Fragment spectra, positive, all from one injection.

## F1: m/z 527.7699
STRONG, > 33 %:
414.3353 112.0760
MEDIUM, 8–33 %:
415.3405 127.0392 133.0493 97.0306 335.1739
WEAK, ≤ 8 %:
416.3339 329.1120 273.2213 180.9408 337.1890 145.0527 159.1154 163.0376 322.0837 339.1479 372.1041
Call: Low-mass fragments fit 127.0392 C6H7O3+, 112.0760 C6H10NO+. tR 1.7 min.

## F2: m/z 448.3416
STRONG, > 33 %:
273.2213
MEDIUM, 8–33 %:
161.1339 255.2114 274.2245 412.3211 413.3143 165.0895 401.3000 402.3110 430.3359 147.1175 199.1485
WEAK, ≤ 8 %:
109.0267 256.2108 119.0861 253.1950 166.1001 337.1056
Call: Low-mass fragments fit 147.1175 C11H15+, 119.0861 C9H11+. tR 2.5 min.

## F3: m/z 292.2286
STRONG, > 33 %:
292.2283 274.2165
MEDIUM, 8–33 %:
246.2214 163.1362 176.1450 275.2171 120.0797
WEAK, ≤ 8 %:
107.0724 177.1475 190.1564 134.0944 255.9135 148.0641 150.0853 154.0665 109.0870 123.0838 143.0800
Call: Ion formula C18H30NO2+; adduct and structure open. A better scan would help confirm this. tR 3.1 min.
Peak assignments: 163.1362 C11H17N+•; 246.2214 C17H28N+; 274.2165 C18H28NO+; 292.2283 precursor

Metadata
Species: Homo sapiens and Solanum lycopersicum mixture
Mass spectrometer: maXis
Preparation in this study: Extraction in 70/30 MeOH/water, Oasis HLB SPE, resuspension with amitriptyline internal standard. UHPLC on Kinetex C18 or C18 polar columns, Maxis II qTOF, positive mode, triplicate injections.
Sample metadata: material: mixture of human serum (NIST SRM 1950), human fecal extracts and tomato seedling extract; serum percent: 0; extract: 70/30 methanol/water, SPE Oasis HLB
Data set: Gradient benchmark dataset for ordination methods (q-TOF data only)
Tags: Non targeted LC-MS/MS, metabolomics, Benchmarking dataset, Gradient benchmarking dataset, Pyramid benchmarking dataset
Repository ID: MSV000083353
